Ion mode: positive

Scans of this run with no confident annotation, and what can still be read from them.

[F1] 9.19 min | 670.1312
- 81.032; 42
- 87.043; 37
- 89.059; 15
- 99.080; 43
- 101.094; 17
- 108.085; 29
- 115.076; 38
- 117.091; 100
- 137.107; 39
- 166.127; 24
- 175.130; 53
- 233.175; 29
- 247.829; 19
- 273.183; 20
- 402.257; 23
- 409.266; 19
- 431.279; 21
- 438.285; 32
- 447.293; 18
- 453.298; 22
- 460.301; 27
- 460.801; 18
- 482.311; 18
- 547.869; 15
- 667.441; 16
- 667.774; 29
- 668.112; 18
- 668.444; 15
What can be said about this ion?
Fragments with one fitting formula: 137.107 C8H13N2+, 117.091 C6H13O2+, 99.080 C6H11O+, 89.059 C4H9O2+. Often a marker: 89.059 (polyethylene glycol unit); isomers are possible.

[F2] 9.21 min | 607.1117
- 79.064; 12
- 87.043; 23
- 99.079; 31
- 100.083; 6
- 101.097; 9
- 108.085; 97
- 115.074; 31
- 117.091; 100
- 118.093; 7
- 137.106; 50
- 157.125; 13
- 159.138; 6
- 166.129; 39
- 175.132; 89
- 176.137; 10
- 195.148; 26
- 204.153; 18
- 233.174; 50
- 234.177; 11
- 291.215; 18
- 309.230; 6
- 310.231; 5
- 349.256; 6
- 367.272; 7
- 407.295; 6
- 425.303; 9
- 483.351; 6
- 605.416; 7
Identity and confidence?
Fragments with one fitting formula: 159.138 C9H19O2+, 137.106 C8H13N2+, 117.091 C6H13O2+.

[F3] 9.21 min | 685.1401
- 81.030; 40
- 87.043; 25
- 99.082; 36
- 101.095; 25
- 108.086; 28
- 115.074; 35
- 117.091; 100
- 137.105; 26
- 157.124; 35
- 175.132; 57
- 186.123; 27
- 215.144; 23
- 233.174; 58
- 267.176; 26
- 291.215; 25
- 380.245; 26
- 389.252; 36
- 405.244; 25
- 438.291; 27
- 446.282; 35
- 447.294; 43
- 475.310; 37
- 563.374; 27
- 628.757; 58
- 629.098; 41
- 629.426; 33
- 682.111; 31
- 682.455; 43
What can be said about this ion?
Fragments with one fitting formula: 117.091 C6H13O2+, 87.043 C4H7O2+.

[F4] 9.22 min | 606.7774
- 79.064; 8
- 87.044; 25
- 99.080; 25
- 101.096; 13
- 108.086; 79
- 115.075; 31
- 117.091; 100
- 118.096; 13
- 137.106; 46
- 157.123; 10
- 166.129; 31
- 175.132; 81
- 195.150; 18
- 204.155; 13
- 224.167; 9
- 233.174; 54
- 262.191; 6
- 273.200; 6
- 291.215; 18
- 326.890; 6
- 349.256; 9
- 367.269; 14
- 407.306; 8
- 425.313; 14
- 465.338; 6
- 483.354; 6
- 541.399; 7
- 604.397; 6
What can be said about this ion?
Fragments with one fitting formula: 137.106 C8H13N2+, 117.091 C6H13O2+, 115.075 C6H11O2+, 101.096 C6H13O+, 99.080 C6H11O+, 87.044 C4H7O2+.

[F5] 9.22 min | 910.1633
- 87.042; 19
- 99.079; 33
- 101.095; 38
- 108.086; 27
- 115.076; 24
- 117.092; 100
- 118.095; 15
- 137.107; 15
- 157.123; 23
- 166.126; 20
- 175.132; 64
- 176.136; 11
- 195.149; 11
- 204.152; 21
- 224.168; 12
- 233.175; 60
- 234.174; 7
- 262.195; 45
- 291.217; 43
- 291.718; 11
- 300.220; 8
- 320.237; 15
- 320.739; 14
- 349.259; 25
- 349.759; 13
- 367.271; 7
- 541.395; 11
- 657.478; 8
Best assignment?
Fragments with one fitting formula: 137.107 C8H13N2+, 117.092 C6H13O2+, 115.076 C6H11O2+.

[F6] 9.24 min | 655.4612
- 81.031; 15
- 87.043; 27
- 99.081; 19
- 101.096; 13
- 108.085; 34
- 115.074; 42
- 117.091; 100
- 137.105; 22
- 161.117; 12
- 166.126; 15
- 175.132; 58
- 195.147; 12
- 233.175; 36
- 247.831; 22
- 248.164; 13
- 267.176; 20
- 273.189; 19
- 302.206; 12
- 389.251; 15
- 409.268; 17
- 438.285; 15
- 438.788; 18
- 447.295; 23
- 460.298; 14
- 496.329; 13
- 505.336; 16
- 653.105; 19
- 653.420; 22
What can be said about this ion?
Fragments with one fitting formula: 117.091 C6H13O2+, 101.096 C6H13O+, 99.081 C6H11O+.

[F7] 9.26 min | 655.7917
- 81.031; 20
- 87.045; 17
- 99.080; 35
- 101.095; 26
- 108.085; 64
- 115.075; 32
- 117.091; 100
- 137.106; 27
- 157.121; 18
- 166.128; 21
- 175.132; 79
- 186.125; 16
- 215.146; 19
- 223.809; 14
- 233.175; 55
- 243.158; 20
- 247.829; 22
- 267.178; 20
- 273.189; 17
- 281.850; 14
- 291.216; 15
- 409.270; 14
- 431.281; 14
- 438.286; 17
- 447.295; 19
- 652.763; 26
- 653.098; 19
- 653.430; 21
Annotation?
Fragments with one fitting formula: 137.106 C8H13N2+, 117.091 C6H13O2+, 115.075 C6H11O2+, 87.045 C4H7O2+.

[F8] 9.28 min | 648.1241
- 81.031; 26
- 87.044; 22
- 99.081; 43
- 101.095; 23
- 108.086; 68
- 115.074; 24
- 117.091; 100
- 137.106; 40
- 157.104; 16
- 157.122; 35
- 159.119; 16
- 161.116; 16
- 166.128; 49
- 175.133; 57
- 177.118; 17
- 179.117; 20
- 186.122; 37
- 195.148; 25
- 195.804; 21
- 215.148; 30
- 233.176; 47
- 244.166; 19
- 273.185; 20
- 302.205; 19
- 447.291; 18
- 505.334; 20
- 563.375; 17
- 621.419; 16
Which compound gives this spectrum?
Fragments with one fitting formula: 117.091 C6H13O2+, 99.081 C6H11O+, 87.044 C4H7O2+.

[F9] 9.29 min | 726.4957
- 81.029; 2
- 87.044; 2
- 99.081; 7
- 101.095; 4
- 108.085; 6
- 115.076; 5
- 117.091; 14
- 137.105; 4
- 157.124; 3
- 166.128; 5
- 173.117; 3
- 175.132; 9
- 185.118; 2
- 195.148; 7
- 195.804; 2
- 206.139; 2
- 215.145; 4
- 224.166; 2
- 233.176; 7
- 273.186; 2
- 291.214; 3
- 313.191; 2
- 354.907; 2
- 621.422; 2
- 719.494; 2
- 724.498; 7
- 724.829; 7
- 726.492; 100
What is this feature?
Fragments with one fitting formula: 173.117 C9H17O3+, 115.076 C6H11O2+, 99.081 C6H11O+, 87.044 C4H7O2+.

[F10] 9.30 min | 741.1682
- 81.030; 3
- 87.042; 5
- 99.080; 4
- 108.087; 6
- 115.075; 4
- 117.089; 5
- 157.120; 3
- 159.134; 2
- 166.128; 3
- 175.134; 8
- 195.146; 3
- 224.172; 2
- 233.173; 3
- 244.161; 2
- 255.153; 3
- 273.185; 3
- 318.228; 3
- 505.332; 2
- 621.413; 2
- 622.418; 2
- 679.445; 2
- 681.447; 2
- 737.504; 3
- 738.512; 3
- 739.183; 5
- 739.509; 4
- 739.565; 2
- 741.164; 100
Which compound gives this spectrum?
Fragments with one fitting formula: 115.075 C6H11O2+, 99.080 C6H11O+.

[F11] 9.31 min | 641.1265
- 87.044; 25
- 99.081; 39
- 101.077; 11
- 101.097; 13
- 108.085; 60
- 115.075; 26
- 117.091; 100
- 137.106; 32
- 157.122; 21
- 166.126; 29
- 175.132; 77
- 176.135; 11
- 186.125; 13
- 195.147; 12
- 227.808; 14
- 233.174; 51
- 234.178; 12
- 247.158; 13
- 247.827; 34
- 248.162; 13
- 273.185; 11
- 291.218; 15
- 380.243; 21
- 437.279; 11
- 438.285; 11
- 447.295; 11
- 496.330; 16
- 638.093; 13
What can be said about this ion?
Fragments with one fitting formula: 157.122 C9H17O2+, 117.091 C6H13O2+, 115.075 C6H11O2+, 99.081 C6H11O+, 87.044 C4H7O2+.

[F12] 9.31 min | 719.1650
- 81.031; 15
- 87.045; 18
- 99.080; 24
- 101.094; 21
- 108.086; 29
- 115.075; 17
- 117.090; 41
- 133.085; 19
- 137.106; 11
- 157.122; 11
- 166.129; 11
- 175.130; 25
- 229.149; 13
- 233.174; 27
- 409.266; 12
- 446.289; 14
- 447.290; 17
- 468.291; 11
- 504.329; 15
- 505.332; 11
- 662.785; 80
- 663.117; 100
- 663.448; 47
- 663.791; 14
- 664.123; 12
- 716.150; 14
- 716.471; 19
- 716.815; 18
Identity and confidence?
Fragments with one fitting formula: 115.075 C6H11O2+, 99.080 C6H11O+, 87.045 C4H7O2+.

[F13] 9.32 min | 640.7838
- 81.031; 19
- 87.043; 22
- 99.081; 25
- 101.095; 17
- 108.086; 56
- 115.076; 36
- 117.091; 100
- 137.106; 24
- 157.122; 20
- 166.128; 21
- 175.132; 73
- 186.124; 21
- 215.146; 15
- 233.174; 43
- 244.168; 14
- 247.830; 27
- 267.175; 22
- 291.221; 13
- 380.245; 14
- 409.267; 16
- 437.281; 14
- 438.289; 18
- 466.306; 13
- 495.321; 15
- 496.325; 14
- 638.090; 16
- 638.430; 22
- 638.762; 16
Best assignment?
Fragments with one fitting formula: 137.106 C8H13N2+, 117.091 C6H13O2+, 115.076 C6H11O2+.

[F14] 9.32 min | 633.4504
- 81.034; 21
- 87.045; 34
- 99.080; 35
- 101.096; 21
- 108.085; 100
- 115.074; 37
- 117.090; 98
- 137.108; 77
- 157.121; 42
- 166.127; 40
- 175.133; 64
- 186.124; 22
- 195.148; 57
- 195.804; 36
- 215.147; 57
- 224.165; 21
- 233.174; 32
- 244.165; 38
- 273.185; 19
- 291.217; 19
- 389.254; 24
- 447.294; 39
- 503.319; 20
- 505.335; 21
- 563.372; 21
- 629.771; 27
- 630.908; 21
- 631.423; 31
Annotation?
Fragments with one fitting formula: 101.096 C6H13O+, 81.034 C5H5O+.

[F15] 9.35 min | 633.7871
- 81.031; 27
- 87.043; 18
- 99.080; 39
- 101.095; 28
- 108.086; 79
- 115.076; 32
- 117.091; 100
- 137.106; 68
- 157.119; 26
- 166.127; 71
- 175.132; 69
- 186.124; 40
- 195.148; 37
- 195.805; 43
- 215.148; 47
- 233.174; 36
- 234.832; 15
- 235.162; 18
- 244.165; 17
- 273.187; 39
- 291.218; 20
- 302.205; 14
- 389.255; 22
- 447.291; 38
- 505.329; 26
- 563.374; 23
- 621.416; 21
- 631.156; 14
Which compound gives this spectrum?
Fragments with one fitting formula: 137.106 C8H13N2+, 117.091 C6H13O2+.

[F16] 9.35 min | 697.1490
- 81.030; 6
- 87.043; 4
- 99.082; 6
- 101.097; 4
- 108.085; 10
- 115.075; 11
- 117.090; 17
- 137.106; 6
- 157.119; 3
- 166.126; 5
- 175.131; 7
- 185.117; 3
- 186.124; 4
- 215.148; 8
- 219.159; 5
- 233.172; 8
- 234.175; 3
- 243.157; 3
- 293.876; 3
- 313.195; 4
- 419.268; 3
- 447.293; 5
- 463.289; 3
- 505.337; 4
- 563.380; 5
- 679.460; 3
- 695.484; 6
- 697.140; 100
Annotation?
Fragments with one fitting formula: 137.106 C8H13N2+, 115.075 C6H11O2+, 101.097 C6H13O+, 87.043 C4H7O2+.

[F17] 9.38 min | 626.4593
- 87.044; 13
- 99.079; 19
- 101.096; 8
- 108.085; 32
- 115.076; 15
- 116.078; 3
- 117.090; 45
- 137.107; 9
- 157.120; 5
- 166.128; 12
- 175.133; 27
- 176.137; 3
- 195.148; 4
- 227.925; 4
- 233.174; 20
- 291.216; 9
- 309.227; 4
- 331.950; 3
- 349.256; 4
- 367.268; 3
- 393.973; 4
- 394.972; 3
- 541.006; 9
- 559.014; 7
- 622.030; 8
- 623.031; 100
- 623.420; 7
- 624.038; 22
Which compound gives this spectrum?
Fragments with one fitting formula: 137.107 C8H13N2+, 115.076 C6H11O2+, 101.096 C6H13O+, 87.044 C4H7O2+.

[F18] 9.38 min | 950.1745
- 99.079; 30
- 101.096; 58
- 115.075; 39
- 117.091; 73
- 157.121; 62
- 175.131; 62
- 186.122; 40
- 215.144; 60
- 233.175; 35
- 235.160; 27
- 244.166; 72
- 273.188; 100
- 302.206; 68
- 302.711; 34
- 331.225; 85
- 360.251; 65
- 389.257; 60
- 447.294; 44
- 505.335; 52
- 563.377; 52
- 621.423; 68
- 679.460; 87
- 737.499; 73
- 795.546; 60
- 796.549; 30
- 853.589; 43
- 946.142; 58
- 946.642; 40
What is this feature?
Fragments with one fitting formula: 115.075 C6H11O2+, 101.096 C6H13O+.

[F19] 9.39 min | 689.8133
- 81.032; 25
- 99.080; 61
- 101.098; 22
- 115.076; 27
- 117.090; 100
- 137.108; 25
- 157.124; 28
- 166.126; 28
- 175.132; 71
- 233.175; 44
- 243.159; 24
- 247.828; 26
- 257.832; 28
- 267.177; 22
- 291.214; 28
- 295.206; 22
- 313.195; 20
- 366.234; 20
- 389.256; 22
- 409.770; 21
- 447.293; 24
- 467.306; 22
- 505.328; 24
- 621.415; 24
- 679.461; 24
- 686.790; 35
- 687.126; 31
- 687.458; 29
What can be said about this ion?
Fragments with one fitting formula: 115.076 C6H11O2+, 99.080 C6H11O+.
